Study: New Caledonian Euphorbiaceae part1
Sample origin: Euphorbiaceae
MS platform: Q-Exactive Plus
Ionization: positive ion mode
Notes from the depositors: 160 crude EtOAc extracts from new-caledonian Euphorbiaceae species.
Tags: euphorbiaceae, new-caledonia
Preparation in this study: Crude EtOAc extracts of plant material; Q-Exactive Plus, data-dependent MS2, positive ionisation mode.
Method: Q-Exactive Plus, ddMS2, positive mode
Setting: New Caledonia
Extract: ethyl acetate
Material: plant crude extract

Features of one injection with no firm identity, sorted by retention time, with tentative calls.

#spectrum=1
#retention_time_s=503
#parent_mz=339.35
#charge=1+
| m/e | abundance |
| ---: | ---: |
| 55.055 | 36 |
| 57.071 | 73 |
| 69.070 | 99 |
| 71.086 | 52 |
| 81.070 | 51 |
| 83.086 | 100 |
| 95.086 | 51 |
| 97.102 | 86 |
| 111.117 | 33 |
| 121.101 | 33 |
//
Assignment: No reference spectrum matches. No confident formula. By mass alone: 111.117 C8H15+, 97.102 C7H13+, 95.086 C7H11+, 83.086 C6H11+, 81.070 C6H9+, 71.086 C5H11+, 69.070 C5H9+.

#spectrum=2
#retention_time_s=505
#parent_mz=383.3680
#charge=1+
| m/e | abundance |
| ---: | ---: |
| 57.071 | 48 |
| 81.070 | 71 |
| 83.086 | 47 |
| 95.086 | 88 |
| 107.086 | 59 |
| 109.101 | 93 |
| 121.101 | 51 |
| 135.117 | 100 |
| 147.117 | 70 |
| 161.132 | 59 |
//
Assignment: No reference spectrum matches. No confident formula. By mass alone: 161.132 C12H17+, 147.117 C11H15+, 109.101 C8H13+, 107.086 C8H11+, 95.086 C7H11+, 83.086 C6H11+, 81.070 C6H9+.

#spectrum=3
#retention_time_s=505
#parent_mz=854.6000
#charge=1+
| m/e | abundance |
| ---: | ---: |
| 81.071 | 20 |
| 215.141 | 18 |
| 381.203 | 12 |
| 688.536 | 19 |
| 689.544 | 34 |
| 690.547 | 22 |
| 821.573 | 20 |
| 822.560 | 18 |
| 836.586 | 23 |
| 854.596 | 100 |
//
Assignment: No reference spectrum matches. No confident formula. By mass alone: 81.071 C6H9+.

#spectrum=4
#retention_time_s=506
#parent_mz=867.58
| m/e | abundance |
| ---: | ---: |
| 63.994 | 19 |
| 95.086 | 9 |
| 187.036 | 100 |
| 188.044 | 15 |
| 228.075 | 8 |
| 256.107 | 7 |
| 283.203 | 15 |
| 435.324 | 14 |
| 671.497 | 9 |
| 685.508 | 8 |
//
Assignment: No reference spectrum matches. No confident formula. By mass alone: 95.086 C7H11+.

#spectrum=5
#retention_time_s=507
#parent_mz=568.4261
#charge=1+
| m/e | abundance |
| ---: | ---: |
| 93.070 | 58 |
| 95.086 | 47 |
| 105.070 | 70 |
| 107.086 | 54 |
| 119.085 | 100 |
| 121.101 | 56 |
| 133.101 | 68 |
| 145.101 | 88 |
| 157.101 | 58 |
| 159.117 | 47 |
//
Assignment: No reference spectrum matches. No confident formula. By mass alone: 159.117 C12H15+, 145.101 C11H13+, 119.085 C9H11+, 107.086 C8H11+, 105.070 C8H9+, 95.086 C7H11+, 93.070 C7H9+.

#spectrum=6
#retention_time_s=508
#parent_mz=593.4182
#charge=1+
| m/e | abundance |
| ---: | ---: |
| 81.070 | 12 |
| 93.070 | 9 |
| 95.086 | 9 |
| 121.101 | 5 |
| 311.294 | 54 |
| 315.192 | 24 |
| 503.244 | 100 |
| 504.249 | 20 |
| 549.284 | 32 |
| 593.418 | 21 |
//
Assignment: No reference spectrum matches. No confident formula. By mass alone: 95.086 C7H11+, 93.070 C7H9+, 81.070 C6H9+.

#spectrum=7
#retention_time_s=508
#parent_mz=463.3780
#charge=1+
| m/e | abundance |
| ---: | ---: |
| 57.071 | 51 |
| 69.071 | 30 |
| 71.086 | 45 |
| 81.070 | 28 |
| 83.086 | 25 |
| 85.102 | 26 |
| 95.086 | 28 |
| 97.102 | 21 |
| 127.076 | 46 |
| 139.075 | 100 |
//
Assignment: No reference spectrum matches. No confident formula. By mass alone: 139.075 C8H11O2+, 127.076 C7H11O2+, 97.102 C7H13+, 95.086 C7H11+, 85.102 C6H13+, 83.086 C6H11+, 81.070 C6H9+.

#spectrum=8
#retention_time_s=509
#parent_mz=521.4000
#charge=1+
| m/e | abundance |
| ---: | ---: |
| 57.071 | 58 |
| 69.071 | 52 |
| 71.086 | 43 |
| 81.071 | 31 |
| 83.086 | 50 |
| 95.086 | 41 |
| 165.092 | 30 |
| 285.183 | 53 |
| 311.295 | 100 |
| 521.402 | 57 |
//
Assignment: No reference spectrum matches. No confident formula. By mass alone: 165.092 C10H13O2+, 95.086 C7H11+, 83.086 C6H11+.

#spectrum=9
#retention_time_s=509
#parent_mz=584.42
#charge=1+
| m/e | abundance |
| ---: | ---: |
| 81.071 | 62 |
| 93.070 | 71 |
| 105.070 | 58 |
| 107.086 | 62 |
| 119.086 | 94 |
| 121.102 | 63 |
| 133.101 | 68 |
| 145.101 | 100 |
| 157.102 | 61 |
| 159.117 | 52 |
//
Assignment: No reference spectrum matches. No confident formula. By mass alone: 159.117 C12H15+, 157.102 C12H13+, 145.101 C11H13+, 119.086 C9H11+, 107.086 C8H11+, 105.070 C8H9+, 93.070 C7H9+.

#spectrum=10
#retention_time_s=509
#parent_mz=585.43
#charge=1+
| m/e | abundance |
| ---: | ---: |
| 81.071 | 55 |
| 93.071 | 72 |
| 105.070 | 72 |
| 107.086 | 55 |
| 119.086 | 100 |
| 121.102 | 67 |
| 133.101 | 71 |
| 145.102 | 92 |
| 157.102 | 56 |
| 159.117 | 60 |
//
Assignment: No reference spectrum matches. No confident formula. By mass alone: 159.117 C12H15+, 157.102 C12H13+, 145.102 C11H13+, 119.086 C9H11+, 107.086 C8H11+, 105.070 C8H9+.

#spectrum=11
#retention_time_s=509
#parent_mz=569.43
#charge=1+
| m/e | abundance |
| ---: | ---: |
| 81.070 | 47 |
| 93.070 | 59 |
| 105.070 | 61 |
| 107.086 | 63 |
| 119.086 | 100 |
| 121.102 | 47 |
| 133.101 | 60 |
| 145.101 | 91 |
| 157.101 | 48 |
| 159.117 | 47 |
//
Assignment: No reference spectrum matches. No confident formula. By mass alone: 159.117 C12H15+, 157.101 C12H13+, 145.101 C11H13+, 119.086 C9H11+, 107.086 C8H11+, 105.070 C8H9+, 93.070 C7H9+, 81.070 C6H9+.

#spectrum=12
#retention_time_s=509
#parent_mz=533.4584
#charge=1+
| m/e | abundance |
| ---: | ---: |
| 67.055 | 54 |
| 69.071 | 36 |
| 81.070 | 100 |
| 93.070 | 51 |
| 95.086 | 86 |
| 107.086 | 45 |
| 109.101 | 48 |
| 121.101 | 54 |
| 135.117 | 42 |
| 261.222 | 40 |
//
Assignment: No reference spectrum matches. No confident formula. By mass alone: 109.101 C8H13+, 107.086 C8H11+, 95.086 C7H11+, 93.070 C7H9+, 81.070 C6H9+.

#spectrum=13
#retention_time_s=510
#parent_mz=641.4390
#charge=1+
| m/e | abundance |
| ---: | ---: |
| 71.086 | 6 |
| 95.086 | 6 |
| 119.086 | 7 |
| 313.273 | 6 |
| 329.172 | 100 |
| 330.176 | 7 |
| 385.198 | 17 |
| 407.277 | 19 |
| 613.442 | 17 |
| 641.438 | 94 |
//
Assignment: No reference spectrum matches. No confident formula. By mass alone: 119.086 C9H11+, 95.086 C7H11+.

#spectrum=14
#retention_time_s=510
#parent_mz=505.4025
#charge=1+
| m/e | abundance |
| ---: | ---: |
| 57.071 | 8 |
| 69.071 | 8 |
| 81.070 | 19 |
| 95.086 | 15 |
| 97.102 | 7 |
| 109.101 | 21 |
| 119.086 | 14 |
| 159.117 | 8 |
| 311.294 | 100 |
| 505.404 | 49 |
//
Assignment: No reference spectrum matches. No confident formula. By mass alone: 159.117 C12H15+, 119.086 C9H11+, 109.101 C8H13+, 97.102 C7H13+, 95.086 C7H11+, 81.070 C6H9+.

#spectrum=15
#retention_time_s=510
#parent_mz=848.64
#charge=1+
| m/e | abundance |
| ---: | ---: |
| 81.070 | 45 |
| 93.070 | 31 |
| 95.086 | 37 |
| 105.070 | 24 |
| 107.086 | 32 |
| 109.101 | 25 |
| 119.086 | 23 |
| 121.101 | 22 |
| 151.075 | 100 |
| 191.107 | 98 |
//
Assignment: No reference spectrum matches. No confident formula. By mass alone: 119.086 C9H11+, 109.101 C8H13+, 107.086 C8H11+, 105.070 C8H9+, 95.086 C7H11+, 93.070 C7H9+, 81.070 C6H9+.
